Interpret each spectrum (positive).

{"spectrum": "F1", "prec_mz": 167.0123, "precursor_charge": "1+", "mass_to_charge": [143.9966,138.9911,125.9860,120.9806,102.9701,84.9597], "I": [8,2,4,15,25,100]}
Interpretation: Reads as inorganic or metal-containing ion. RT 256 s.

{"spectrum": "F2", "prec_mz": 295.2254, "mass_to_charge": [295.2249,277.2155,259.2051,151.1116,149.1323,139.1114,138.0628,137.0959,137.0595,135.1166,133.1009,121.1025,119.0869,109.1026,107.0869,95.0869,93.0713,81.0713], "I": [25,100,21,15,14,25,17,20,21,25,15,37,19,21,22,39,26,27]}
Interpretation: Likely formula C18H30O3 ([M+H]+, ion C18H31O3+). RT 258 s.
Peaks:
295.2249 C18H31O3+ precursor
277.2155 C18H29O2+ (loss of H2O)
259.2051 C18H27O+ (loss of 2 H2O)
151.1116 C10H15O+
149.1323 C11H17+
139.1114 C9H15O+
137.0959 C9H13O+
137.0595 C8H9O2+
135.1166 C10H15+
133.1009 C10H13+

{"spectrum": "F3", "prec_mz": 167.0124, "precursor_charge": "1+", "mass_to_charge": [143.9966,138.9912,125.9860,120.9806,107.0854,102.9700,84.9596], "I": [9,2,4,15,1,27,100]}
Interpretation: Reads as inorganic or metal-containing ion. RT 263 s.

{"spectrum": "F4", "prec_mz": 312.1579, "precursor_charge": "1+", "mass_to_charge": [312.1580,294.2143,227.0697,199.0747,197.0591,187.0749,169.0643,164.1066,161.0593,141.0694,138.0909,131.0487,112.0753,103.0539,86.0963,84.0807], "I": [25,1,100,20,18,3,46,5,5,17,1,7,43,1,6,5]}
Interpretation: [M+H]+ of C19H21NO3, probably Piperettine, O=C(C=CC=CC=Cc1ccc2c(c1)OCO2)N1CCCCC1. RT 281 s.
Peaks:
312.1580 C19H22NO3+ precursor
227.0697 C14H11O3+ (loss of C5H11N)
199.0747 C13H11O2+
197.0591 C13H9O2+
169.0643 C12H9O+
164.1066 C10H14NO+
161.0593 C10H9O2+
141.0694 C11H9+
131.0487 C9H7O+
112.0753 C6H10NO+
86.0963 C5H12N+
84.0807 C5H10N+ tetrahydropyridinium (piperidine type)
Structure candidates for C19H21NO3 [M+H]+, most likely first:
Piperettine, O=C(C=CC=CC=Cc1ccc2c(c1)OCO2)N1CCCCC1 (0.72)
other (0.28)

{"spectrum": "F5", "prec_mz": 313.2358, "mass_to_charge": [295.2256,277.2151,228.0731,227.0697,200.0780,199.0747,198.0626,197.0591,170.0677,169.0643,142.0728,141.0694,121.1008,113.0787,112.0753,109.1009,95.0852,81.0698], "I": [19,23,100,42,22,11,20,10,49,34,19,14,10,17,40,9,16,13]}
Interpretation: Ion formula C18H33O4+; adduct and structure open. A better scan would help confirm this. Some main peaks are unassigned, so the spectrum may be mixed. RT 282 s.

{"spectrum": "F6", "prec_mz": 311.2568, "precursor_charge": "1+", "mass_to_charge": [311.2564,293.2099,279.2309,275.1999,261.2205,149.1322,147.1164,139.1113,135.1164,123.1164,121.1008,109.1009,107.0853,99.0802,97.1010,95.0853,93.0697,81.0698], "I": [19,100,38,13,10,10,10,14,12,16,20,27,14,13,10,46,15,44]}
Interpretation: Ion formula C19H35O3+; adduct and structure open. RT 292 s.
Peaks:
311.2564 C19H35O3+ precursor
279.2309 C18H31O2+ (loss of CH4O)
261.2205 C18H29O+ (loss of CH6O2)
149.1322 C11H17+
147.1164 C11H15+
139.1113 C9H15O+
135.1164 C10H15+
109.1009 C8H13+
107.0853 C8H11+
99.0802 C6H11O+
97.1010 C7H13+
95.0853 C7H11+
93.0697 C7H9+
81.0698 C6H9+

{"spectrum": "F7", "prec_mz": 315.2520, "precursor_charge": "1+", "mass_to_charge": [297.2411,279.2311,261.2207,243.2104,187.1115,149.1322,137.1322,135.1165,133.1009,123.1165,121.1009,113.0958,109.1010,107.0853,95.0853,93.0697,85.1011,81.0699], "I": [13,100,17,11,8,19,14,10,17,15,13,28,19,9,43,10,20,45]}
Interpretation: Likely formula C18H34O4 ([M+H]+, ion C18H35O4+). RT 295 s.
Peaks:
297.2411 C18H33O3+ (loss of H2O)
279.2311 C18H31O2+ (loss of 2 H2O)
261.2207 C18H29O+ (loss of 3 H2O)
243.2104 C18H27+ (loss of H8O4)
149.1322 C11H17+
137.1322 C10H17+
135.1165 C10H15+
133.1009 C10H13+
113.0958 C7H13O+
109.1010 C8H13+
107.0853 C8H11+
95.0853 C7H11+
93.0697 C7H9+
85.1011 C6H13+
81.0699 C6H9+

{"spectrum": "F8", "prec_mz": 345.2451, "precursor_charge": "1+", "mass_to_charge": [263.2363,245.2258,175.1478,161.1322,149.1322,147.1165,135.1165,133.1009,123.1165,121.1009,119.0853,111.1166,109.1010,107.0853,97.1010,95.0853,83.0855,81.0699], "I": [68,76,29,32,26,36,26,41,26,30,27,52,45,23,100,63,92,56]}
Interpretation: By mass alone: 135.1165 C10H15+, 133.1009 C10H13+, 119.0853 C9H11+, 111.1166 C8H15+, 109.1010 C8H13+, 107.0853 C8H11+, 97.1010 C7H13+, 95.0853 C7H11+, 83.0855 C6H11+, 81.0699 C6H9+. Formula candidates: C19H37O3S+ (100% of fragment height). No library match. RT 297 s.

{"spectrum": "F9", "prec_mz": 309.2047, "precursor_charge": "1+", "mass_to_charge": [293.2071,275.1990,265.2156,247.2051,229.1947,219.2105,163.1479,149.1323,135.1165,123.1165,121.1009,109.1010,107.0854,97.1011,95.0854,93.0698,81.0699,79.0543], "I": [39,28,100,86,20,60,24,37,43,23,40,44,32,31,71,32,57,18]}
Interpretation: Likely formula C18H28O4 ([M+H]+, ion C18H29O4+). A better scan would help confirm this. RT 299 s.
Peaks:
265.2156 C17H29O2+ (loss of CO2)
247.2051 C17H27O+ (loss of CH2O3)
229.1947 C17H25+ (loss of CH4O4)
219.2105 C16H27+ (loss of C2H2O4)
163.1479 C12H19+
149.1323 C11H17+
135.1165 C10H15+
109.1010 C8H13+
107.0854 C8H11+
97.1011 C7H13+
95.0854 C7H11+
93.0698 C7H9+
81.0699 C6H9+
79.0543 C6H7+

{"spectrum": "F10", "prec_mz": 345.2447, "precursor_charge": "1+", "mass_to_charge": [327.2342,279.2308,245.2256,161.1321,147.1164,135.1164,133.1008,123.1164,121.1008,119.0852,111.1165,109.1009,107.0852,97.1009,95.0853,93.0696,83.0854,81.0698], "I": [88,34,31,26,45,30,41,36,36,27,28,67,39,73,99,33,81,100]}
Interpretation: Mass differences fit H2O to 327.2342. Formula candidates: C19H37O3S+ (100% of fragment height). If C19H37O3S+: main product ions: 327.2342 C19H35O2S+, 279.2308 C18H31O2+, 245.2256 C18H29+, 161.1321 C12H17+, 147.1164 C11H15+, 135.1164 C10H15+, 133.1008 C10H13+, 119.0852 C9H11+, 111.1165 C8H15+, 109.1009 C8H13+, 107.0852 C8H11+, 97.1009 C7H13+, 95.0853 C7H11+, 93.0696 C7H9+, 83.0854 C6H11+, 81.0698 C6H9+. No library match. RT 303 s.

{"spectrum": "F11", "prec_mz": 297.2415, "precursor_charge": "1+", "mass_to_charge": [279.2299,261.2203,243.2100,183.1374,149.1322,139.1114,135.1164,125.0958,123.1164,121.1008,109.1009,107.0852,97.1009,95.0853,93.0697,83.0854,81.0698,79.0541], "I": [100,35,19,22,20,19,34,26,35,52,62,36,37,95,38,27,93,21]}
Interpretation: Ion formula C18H33O3+; adduct and structure open. RT 306 s.
Peaks:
261.2203 C18H29O+ (loss of 2 H2O)
243.2100 C18H27+ (loss of 3 H2O)
183.1374 C11H19O2+
149.1322 C11H17+
139.1114 C9H15O+
135.1164 C10H15+
125.0958 C8H13O+
109.1009 C8H13+
107.0852 C8H11+
97.1009 C7H13+
95.0853 C7H11+
93.0697 C7H9+
83.0854 C6H11+
81.0698 C6H9+
79.0541 C6H7+

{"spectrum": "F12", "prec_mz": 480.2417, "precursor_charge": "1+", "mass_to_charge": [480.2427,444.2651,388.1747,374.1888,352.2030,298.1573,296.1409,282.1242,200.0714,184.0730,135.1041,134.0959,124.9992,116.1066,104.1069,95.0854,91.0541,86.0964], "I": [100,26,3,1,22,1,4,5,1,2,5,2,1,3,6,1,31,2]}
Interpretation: Mass differences fit HCl to 444.2651. By mass alone: 134.0959 C9H12N+, 116.1066 C6H14NO+, 104.1069 C5H14NO+, 91.0541 C7H7+, 86.0964 C5H12N+. Often a marker: 104.1069 (choline), 91.0541 (benzyl or tropylium); isomers are possible. No confident formula. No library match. RT 311 s.

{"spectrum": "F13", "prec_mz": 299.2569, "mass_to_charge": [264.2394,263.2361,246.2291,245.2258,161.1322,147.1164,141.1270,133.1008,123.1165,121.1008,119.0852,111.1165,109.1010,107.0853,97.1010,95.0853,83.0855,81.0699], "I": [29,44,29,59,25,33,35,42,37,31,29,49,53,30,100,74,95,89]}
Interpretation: Likely formula C18H34O3 ([M+H]+, ion C18H35O3+). RT 322 s.
Peaks:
263.2361 C18H31O+ (loss of 2 H2O)
245.2258 C18H29+ (loss of 3 H2O)
161.1322 C12H17+
147.1164 C11H15+
141.1270 C9H17O+
133.1008 C10H13+
119.0852 C9H11+
111.1165 C8H15+
109.1010 C8H13+
107.0853 C8H11+
97.1010 C7H13+
95.0853 C7H11+
83.0855 C6H11+
81.0699 C6H9+
Structure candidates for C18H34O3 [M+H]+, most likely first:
FA 18:1+1O, CCCCCCCCC1OC1CCCCCCCC(=O)O (0.31)
10-Oxooctadecanoic acid, CCCCCCCCC(=O)CCCCCCCCC(=O)O (0.05)
12-Oxooctadecanoic acid, CCCCCCC(=O)CCCCCCCCCCC(=O)O (0.04)
other (0.60)

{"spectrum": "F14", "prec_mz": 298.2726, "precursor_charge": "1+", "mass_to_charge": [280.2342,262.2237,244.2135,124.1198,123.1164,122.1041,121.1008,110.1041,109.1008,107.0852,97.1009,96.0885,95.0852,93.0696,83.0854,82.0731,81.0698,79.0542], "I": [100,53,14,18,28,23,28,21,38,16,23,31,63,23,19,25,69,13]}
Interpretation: Ion formula C18H36NO2+; adduct and structure open. RT 325 s.
Peaks:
109.1008 C8H13+
107.0852 C8H11+
97.1009 C7H13+
95.0852 C7H11+
93.0696 C7H9+
83.0854 C6H11+
81.0698 C6H9+
79.0542 C6H7+

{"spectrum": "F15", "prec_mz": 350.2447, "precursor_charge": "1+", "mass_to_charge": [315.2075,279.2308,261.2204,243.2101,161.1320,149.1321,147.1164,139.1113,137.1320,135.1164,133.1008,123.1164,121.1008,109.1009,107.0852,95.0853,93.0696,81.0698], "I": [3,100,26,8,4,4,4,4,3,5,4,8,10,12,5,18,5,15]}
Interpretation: Best ion formula, uncertain: C19H37KNO2+. This ion alone may not settle the call. RT 328 s.
Peaks:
279.2308 C18H31O2+ (loss of CH6KN)
261.2204 C18H29O+ (loss of CH8KNO)
243.2101 C18H27+
161.1320 C12H17+
147.1164 C11H15+
139.1113 C9H15O+
135.1164 C10H15+
109.1009 C8H13+
107.0852 C8H11+
95.0853 C7H11+
93.0696 C7H9+
81.0698 C6H9+

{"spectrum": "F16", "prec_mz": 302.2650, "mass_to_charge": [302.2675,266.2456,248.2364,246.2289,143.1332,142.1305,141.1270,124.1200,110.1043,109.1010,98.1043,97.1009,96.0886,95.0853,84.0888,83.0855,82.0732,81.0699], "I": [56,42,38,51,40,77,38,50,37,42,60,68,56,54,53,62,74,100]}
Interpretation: By mass alone: 97.1009 C7H13+, 95.0853 C7H11+, 83.0855 C6H11+, 81.0699 C6H9+. No confident formula. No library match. RT 352 s.

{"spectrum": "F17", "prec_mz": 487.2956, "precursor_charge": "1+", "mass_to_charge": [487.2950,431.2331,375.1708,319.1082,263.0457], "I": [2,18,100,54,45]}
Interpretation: Tentatively CC(C)(C)c1cc2c(c(C(C)(C)C)c1)OP(=O)(O)Oc1c(cc(C(C)(C)C)cc1C(C)(C)C)C2 (C29H43O4P, [M+H]+). Likely class: Organic phosphoric acids and derivatives. RT 352 s.
Peaks:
487.2950 C29H44O4P+ precursor
431.2331 C25H36O4P+ (loss of C4H8)
375.1708 C21H28O4P+
319.1082 C17H20O4P+
263.0457 C13H12O4P+
Structure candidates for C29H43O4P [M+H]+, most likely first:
CC(C)(C)c1cc2c(c(C(C)(C)C)c1)OP(=O)(O)Oc1c(cc(C(C)(C)C)cc1C(C)(C)C)C2 (0.54)
CC(C)(C)c1ccc2c(C(C)(C)C)c1Cc1c(C(C)(C)C)ccc(c1C(C)(C)C)OP(=O)(O)O2 (0.04)
COP1(=O)Oc2c(cc(C(C)(C)C)cc2C(C)(C)C)-c2cc(C(C)(C)C)cc(C(C)(C)C)c2O1 (0.04)
CC(C)(C)c1cc2c(c(C(C)(C)C)c1)Cc1c(cc(C(C)(C)C)cc1C(C)(C)C)OP(=O)(O)O2 (0.04)
other (0.34)

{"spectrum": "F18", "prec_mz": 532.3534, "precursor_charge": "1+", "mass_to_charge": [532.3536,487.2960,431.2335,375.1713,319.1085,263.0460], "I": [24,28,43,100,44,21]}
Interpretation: Mass differences fit C2H7N to 487.2960. Formula candidates: C31H51NO4P+ (100% of fragment height). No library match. RT 353 s.

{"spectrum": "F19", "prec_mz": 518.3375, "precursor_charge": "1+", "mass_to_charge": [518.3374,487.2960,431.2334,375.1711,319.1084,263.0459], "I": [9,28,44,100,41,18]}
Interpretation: Mass differences fit CH5N to 487.2960. Formula candidates: C30H49NO4P+ (100% of fragment height). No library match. RT 354 s.

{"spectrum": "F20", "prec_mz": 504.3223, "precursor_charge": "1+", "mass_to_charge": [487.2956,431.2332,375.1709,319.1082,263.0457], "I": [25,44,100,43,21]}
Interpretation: Tentatively CC(C)(C)c1cc2c(c(C(C)(C)C)c1)OP(=O)(O)Oc1c(cc(C(C)(C)C)cc1C(C)(C)C)C2 (C29H43O4P, [M+NH4]+). RT 355 s.
Peaks:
487.2956 C29H44O4P+ (loss of NH3)
431.2332 C25H36O4P+ (loss of C4H11N)
375.1709 C21H28O4P+
319.1082 C17H20O4P+
263.0457 C13H12O4P+
Structure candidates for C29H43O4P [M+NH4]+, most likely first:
CC(C)(C)c1cc2c(c(C(C)(C)C)c1)OP(=O)(O)Oc1c(cc(C(C)(C)C)cc1C(C)(C)C)C2 (0.63)
other (0.37)

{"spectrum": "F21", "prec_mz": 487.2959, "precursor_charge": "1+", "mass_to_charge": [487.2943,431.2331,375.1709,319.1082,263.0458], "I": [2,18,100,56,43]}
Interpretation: Tentatively CC(C)(C)c1cc2c(c(C(C)(C)C)c1)OP(=O)(O)Oc1c(cc(C(C)(C)C)cc1C(C)(C)C)C2 (C29H43O4P, [M+H]+). RT 358 s.
Peaks:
487.2943 C29H44O4P+ precursor
431.2331 C25H36O4P+ (loss of C4H8)
375.1709 C21H28O4P+
319.1082 C17H20O4P+
263.0458 C13H12O4P+
Structure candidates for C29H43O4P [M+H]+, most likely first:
CC(C)(C)c1cc2c(c(C(C)(C)C)c1)OP(=O)(O)Oc1c(cc(C(C)(C)C)cc1C(C)(C)C)C2 (0.54)
CC(C)(C)c1ccc2c(C(C)(C)C)c1Cc1c(C(C)(C)C)ccc(c1C(C)(C)C)OP(=O)(O)O2 (0.04)
COP1(=O)Oc2c(cc(C(C)(C)C)cc2C(C)(C)C)-c2cc(C(C)(C)C)cc(C(C)(C)C)c2O1 (0.04)
CC(C)(C)c1cc2c(c(C(C)(C)C)c1)Cc1c(cc(C(C)(C)C)cc1C(C)(C)C)OP(=O)(O)O2 (0.04)
other (0.34)

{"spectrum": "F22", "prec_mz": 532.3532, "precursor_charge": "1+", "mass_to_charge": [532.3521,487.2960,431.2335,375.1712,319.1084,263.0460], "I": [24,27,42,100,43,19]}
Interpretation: Mass differences fit C2H7N to 487.2960. Formula candidates: C31H51NO4P+ (100% of fragment height). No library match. RT 359 s.

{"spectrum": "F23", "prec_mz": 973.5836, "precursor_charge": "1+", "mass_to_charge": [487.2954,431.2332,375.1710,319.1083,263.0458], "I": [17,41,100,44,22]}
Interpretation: Best ion formula, uncertain: C58H87O8P2+. RT 359 s.
Peaks:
431.2332 C25H36O4P+
375.1710 C21H28O4P+
319.1083 C17H20O4P+
263.0458 C13H12O4P+
Structure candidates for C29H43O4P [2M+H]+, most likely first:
CC(C)(C)c1cc2c(c(C(C)(C)C)c1)OP(=O)(O)Oc1c(cc(C(C)(C)C)cc1C(C)(C)C)C2 (0.30)
other (0.70)

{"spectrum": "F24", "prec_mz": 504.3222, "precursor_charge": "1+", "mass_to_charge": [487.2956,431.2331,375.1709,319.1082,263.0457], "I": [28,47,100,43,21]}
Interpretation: Tentatively CC(C)(C)c1cc2c(c(C(C)(C)C)c1)OP(=O)(O)Oc1c(cc(C(C)(C)C)cc1C(C)(C)C)C2 (C29H43O4P, [M+NH4]+). RT 361 s.
Peaks:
487.2956 C29H44O4P+ (loss of NH3)
431.2331 C25H36O4P+ (loss of C4H11N)
375.1709 C21H28O4P+
319.1082 C17H20O4P+
263.0457 C13H12O4P+
Structure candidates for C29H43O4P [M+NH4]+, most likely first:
CC(C)(C)c1cc2c(c(C(C)(C)C)c1)OP(=O)(O)Oc1c(cc(C(C)(C)C)cc1C(C)(C)C)C2 (0.63)
other (0.37)

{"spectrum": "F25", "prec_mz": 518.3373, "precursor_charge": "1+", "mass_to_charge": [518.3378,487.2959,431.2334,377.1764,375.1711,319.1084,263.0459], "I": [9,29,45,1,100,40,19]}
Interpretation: Mass differences fit CH5N to 487.2959. Formula candidates: C30H49NO4P+ (97% of fragment height). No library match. RT 361 s.

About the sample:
Sample origin: Homo sapiens
Mass spectrometer: Q Exactive
Clinical group: no disease reported
Extract: methanol-water (1:1)
Method: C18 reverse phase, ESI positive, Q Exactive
Material: tooth powder
Data set: phase2 1000 teeth
Repository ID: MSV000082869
